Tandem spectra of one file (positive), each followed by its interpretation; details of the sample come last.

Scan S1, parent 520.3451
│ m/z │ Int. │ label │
│ 520.3469 │ 0.63 │ C30H50NO4S+ precursor │
│ 395.3325 │ 0.39 │  │
│ 215.1794 │ 0.31 │ C16H23+ │
│ 201.1639 │ 0.34 │ C15H21+ │
│ 189.1633 │ 0.27 │ C14H21+ │
│ 175.1482 │ 0.31 │ C13H19+ │
│ 161.1327 │ 0.25 │ C12H17+ │
│ 149.1323 │ 0.28 │ C11H17+ │
│ 147.1168 │ 0.28 │ C11H15+ │
│ 135.1167 │ 0.33 │ C10H15+ │
│ 133.1012 │ 0.25 │ C10H13+ │
│ 126.0219 │ 0.67 │ C2H8NO3S+ │
│ 121.1010 │ 0.30 │ C9H13+ │
│ 120.9661 │ 1.00 │  │
│ 109.1012 │ 0.35 │ C8H13+ │
│ 107.0856 │ 0.32 │ C8H11+ │
│ 95.0855 │ 0.48 │ C7H11+ │
│ 81.0701 │ 0.35 │ C6H9+ │
Result: Ion formula probably C30H50NO4S+. Likely class: Steroids and steroid derivatives. RT 5.3 min.
Possible structures for C30H53NO6S [M+H-2H2O]+ (probability): CC(CCC(C)C1CCC2C3C(O)CC4CC(O)CCC4(C)C3CCC12C)C(C)C(=O)NCCS(=O)(=O)O (in silico): 0.07; CCC1C2CC(O)CCC2(C)C2CCC3(C)C(C(C)CC(C)C(=O)NCCS(=O)(=O)O)CCC3C2C1(C)O: 0.05; CC(C)C(CCC(C)C1CCC2C3C(O)CC4CC(O)CCC4(C)C3CCC12C)C(=O)NCCS(=O)(=O)O (in silico): 0.04; other: 0.84

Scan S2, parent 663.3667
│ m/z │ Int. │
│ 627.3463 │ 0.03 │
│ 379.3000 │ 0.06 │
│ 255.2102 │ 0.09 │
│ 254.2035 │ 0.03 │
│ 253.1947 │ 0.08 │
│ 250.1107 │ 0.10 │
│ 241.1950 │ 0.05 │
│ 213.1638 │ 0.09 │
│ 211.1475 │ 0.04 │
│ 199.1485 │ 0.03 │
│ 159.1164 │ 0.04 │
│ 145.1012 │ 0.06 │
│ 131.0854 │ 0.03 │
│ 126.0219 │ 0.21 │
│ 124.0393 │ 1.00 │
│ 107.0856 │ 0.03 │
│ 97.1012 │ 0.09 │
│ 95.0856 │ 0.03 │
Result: Fragments with one fitting formula: 145.1012 C11H13+, 124.0393 C6H6NO2+, 97.1012 C7H13+. RT 5.3 min.

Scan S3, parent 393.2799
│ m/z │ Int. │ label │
│ 393.2774 │ 1.00 │ C27H37O2+ precursor │
│ 337.2161 │ 0.21 │ C23H29O2+ (loss of C4H8) │
│ 325.2161 │ 0.19 │ C22H29O2+ (loss of C5H8) │
│ 311.2003 │ 0.65 │ C21H27O2+ (loss of C6H10) │
│ 285.1853 │ 0.09 │ C19H25O2+ (loss of C8H12) │
│ 251.1794 │ 0.16 │ C19H23+ (loss of C8H14O2) │
│ 237.1636 │ 0.07 │ C18H21+ (loss of C9H16O2) │
│ 211.1483 │ 0.10 │ C16H19+ (loss of C11H18O2) │
│ 209.1322 │ 0.09 │ C16H17+ (loss of C11H20O2) │
│ 183.1166 │ 0.08 │ C14H15+ │
│ 169.1010 │ 0.16 │ C13H13+ │
│ 143.0856 │ 0.08 │ C11H11+ │
│ 109.1013 │ 0.08 │ C8H13+ │
│ 97.1012 │ 0.12 │ C7H13+ │
│ 95.0854 │ 0.08 │ C7H11+ │
│ 83.0856 │ 0.09 │ C6H11+ │
│ 81.0700 │ 0.08 │ C6H9+ │
│ 69.0702 │ 0.08 │ C5H9+ │
Result: Ion formula probably C27H37O2+. Possibly formed in the source. RT 5.3 min.

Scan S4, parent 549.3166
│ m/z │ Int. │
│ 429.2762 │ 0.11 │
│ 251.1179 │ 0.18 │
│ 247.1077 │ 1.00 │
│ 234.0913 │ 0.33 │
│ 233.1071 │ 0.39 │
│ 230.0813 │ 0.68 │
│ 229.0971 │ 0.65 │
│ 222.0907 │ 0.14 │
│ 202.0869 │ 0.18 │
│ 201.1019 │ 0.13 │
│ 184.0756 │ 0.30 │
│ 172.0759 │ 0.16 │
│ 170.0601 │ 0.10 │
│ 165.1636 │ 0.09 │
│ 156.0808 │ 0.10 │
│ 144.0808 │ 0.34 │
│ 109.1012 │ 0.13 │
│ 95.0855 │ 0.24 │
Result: Ranked ion formulas (unconfirmed): C29H45N2O8+ (100% of fragment height). Under C29H45N2O8+: main product ions: 429.2762 C25H37N2O4+, 251.1179 C16H15N2O+, 247.1077 C13H15N2O3+, 234.0913 C16H12NO+, 233.1071 C16H13N2+, 230.0813 C13H12NO3+, 229.0971 C13H13N2O2+, 222.0907 C15H12NO+, 202.0869 C12H12NO2+, 201.1019 C12H13N2O+, 184.0756 C12H10NO+, 172.0759 C11H10NO+, 170.0601 C11H8NO+, 165.1636 C12H21+, 156.0808 C11H10N+, 144.0808 C10H10N+, 109.1012 C8H13+, 95.0855 C7H11+. RT 5.4 min.

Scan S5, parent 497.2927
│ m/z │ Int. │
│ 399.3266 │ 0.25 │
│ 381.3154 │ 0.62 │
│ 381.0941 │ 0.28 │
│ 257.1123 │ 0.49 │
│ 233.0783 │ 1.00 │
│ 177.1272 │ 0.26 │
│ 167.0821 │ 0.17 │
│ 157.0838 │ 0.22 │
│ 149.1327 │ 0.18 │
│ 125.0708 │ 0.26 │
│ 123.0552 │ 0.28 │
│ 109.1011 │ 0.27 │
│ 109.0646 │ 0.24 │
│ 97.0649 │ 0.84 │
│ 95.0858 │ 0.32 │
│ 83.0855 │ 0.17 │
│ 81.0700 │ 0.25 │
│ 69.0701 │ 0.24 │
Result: Fragments with one fitting formula: 149.1327 C11H17+, 125.0708 C6H9N2O+, 123.0552 C6H7N2O+, 109.1011 C8H13+, 109.0646 C7H9O+, 97.0649 C6H9O+, 95.0858 C7H11+, 83.0855 C6H11+, 81.0700 C6H9+, 69.0701 C5H9+. RT 5.4 min.

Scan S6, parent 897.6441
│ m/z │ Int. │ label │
│ 431.3155 │ 0.17 │ C27H43O4+ │
│ 413.3049 │ 0.27 │ C27H41O3+ │
│ 396.2972 │ 0.04 │  │
│ 395.2944 │ 1.00 │ C27H39O2+ │
│ 377.2835 │ 0.15 │ C27H37O+ │
│ 313.2171 │ 0.08 │ C21H29O2+ │
│ 295.2044 │ 0.03 │  │
│ 269.1899 │ 0.27 │ C19H25O+ │
│ 253.1952 │ 0.04 │ C19H25+ │
│ 251.1792 │ 0.05 │ C19H23+ │
│ 235.1694 │ 0.07 │ C15H23O2+ │
│ 211.1478 │ 0.15 │ C16H19+ │
│ 209.1321 │ 0.07 │ C16H17+ │
│ 169.1009 │ 0.04 │  │
│ 157.1016 │ 0.02 │  │
│ 129.0697 │ 0.04 │ C10H9+ │
│ 109.1012 │ 0.04 │ C8H13+ │
│ 83.0857 │ 0.02 │  │
Result: Ion formula probably C54H89O10+. RT 5.4 min.

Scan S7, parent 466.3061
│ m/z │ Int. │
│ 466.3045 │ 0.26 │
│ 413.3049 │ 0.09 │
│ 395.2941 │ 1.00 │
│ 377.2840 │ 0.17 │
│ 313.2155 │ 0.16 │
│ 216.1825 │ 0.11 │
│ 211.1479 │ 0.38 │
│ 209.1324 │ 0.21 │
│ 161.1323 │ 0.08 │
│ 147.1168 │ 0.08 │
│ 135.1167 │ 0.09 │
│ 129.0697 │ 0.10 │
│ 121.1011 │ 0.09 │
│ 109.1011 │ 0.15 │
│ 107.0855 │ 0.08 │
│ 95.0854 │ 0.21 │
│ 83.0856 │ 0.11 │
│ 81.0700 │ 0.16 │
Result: C27H45O4S+; most likely C27H48O6S as [M+H-2H2O]+. No structure assigned. Likely class: Steroids and steroid derivatives. The selected precursor is its M+1 isotope peak. RT 5.8 min.

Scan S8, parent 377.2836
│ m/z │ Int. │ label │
│ 377.2827 │ 0.80 │ C27H37O+ precursor │
│ 337.1044 │ 1.00 │  │
│ 251.1792 │ 0.39 │ C19H23+ (loss of C8H14O) │
│ 249.1657 │ 0.14 │  │
│ 237.1643 │ 0.14 │ C18H21+ (loss of C9H16O) │
│ 209.1325 │ 0.74 │ C16H17+ (loss of C11H20O) │
│ 195.1165 │ 0.12 │ C15H15+ (loss of C12H22O) │
│ 183.1170 │ 0.14 │ C14H15+ (loss of C13H22O) │
│ 169.1012 │ 0.12 │ C13H13+ │
│ 157.1008 │ 0.12 │ C12H13+ │
│ 155.0855 │ 0.12 │ C12H11+ │
│ 150.0631 │ 0.12 │  │
│ 149.0596 │ 0.56 │  │
│ 119.0855 │ 0.11 │ C9H11+ │
│ 109.1011 │ 0.13 │ C8H13+ │
│ 105.0336 │ 0.21 │ C7H5O+ │
│ 95.0855 │ 0.16 │ C7H11+ │
│ 81.0700 │ 0.18 │ C6H9+ │
Result: The ion is C27H37O+. RT 5.8 min.
Possible structures for C27H40O3 [M+H-2H2O]+ (probability): CC(C=CC(O)C1CC1)C1CCC2C3=CC=C4CC(O)CC(O)C4(C)C3CCC21C: 0.08; Calcipotriol, C=C1C(=CC=C2CCCC3(C)C2CCC3C(C)C=CC(O)C2CC2)CC(O)CC1O: 0.05; other: 0.87

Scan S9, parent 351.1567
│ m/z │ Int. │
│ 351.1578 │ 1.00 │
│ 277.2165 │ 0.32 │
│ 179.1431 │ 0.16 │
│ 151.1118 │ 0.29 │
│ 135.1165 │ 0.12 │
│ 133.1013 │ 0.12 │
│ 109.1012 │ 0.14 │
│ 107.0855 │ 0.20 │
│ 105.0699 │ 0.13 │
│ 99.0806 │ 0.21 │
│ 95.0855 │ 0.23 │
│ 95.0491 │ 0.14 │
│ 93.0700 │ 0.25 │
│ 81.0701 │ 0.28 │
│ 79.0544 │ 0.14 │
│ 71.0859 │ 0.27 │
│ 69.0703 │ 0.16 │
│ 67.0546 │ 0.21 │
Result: Fragments with one fitting formula: 151.1118 C10H15O+, 135.1165 C10H15+, 133.1013 C10H13+, 109.1012 C8H13+, 107.0855 C8H11+, 105.0699 C8H9+, 99.0806 C6H11O+, 95.0855 C7H11+, 95.0491 C6H7O+, 93.0700 C7H9+, 81.0701 C6H9+, 79.0544 C6H7+, 71.0859 C5H11+, 69.0703 C5H9+, 67.0546 C5H7+. RT 6.1 min.

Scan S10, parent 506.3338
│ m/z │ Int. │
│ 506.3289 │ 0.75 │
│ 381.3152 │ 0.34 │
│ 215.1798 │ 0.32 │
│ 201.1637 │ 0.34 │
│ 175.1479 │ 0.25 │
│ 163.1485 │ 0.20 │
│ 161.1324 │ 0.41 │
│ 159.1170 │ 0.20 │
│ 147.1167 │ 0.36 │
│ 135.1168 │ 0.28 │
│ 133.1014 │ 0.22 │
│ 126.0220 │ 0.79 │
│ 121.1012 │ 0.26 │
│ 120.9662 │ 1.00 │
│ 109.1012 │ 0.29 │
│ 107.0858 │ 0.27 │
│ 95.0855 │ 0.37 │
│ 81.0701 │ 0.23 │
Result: Fragments with one fitting formula: 163.1485 C12H19+, 161.1324 C12H17+, 159.1170 C12H15+, 147.1167 C11H15+, 135.1168 C10H15+, 133.1014 C10H13+, 121.1012 C9H13+, 109.1012 C8H13+, 107.0858 C8H11+, 95.0855 C7H11+, 81.0701 C6H9+. RT 6.2 min.

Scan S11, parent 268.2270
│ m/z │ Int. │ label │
│ 240.2327 │ 0.23 │ C15H30NO+ (loss of CO) │
│ 211.2056 │ 0.50 │ C14H27O+ (loss of C2H3NO) │
│ 155.0105 │ 0.14 │  │
│ 138.0034 │ 0.37 │  │
│ 136.9999 │ 1.00 │  │
│ 123.1168 │ 0.15 │ C9H15+ (loss of C7H15NO2) │
│ 111.1169 │ 0.15 │ C8H15+ (loss of C8H15NO2) │
│ 109.1012 │ 0.28 │ C8H13+ (loss of C8H17NO2) │
│ 98.9843 │ 0.31 │  │
│ 97.1012 │ 0.08 │ C7H13+ (loss of C9H17NO2) │
│ 95.0856 │ 0.58 │ C7H11+ (loss of C9H19NO2) │
│ 85.1012 │ 0.37 │ C6H13+ (loss of C10H17NO2) │
│ 83.0856 │ 0.16 │ C6H11+ (loss of C10H19NO2) │
│ 81.0698 │ 0.29 │ C6H9+ (loss of C10H21NO2) │
│ 71.0859 │ 0.61 │ C5H11+ (loss of C11H19NO2) │
│ 69.0702 │ 0.19 │ C5H9+ (loss of C11H21NO2) │
│ 67.0546 │ 0.21 │ C5H7+ │
│ 57.0704 │ 0.81 │ C4H9+ │
Result: The ion is C16H30NO2+. RT 6.2 min.

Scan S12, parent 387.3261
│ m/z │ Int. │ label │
│ 387.3260 │ 0.54 │ C26H43O2+ precursor │
│ 369.3155 │ 0.12 │ C26H41O+ (loss of H2O) │
│ 351.3052 │ 0.11 │ C26H39+ (loss of 2 H2O) │
│ 233.1901 │ 0.18 │ C16H25O+ (loss of C10H18O) │
│ 215.1797 │ 1.00 │ C16H23+ (loss of C10H20O2) │
│ 159.1170 │ 0.09 │ C12H15+ │
│ 147.1167 │ 0.09 │ C11H15+ │
│ 145.1009 │ 0.07 │ C11H13+ │
│ 139.1118 │ 0.51 │ C9H15O+ │
│ 135.1166 │ 0.10 │ C10H15+ │
│ 133.1013 │ 0.10 │ C10H13+ │
│ 121.1010 │ 0.09 │ C9H13+ │
│ 119.0857 │ 0.08 │ C9H11+ │
│ 109.1015 │ 0.07 │ C8H13+ │
│ 105.0699 │ 0.11 │ C8H9+ │
│ 97.1013 │ 0.07 │ C7H13+ │
│ 95.0856 │ 0.13 │ C7H11+ │
│ 81.0701 │ 0.11 │ C6H9+ │
Result: The ion is C26H43O2+. A better scan would help confirm this. RT 6.3 min.

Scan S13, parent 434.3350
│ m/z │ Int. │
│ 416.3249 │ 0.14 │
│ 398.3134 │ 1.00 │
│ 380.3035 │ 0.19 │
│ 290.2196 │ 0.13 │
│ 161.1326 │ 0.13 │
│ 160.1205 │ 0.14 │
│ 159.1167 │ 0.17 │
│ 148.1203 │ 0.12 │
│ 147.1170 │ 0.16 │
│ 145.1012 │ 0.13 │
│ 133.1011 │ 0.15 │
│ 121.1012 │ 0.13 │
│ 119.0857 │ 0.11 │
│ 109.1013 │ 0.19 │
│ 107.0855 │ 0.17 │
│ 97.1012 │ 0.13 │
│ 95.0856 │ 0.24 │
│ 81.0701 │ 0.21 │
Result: The ion is C27H45O4+. Likely class: Steroids and steroid derivatives. The selected precursor is its M+1 isotope peak. RT 6.3 min.

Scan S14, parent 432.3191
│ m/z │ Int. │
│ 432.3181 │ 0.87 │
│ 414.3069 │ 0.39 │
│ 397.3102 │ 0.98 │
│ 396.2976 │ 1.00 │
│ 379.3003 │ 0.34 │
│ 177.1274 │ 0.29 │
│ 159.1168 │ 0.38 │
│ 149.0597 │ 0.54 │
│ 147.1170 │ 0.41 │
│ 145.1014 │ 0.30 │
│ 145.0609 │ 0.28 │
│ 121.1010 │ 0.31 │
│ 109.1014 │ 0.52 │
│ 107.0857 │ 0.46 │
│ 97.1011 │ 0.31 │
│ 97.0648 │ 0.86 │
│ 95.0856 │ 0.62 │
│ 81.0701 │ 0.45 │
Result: Ion formula probably C27H43O4+. The selected precursor is its M+1 isotope peak. RT 6.3 min.

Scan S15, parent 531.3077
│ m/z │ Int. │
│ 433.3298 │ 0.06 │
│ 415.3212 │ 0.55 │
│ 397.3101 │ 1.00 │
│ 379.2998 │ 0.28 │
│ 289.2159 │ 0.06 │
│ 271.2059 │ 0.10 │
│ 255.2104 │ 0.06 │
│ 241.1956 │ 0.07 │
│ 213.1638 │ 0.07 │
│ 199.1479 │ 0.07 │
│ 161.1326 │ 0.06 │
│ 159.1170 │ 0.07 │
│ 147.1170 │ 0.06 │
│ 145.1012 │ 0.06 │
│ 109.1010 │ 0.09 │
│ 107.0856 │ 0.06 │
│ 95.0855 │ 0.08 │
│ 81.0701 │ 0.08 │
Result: Ion formula probably C27H48O8P+. RT 6.4 min.

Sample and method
Source given for the study: environmental samples
MS platform: Q Exactive
This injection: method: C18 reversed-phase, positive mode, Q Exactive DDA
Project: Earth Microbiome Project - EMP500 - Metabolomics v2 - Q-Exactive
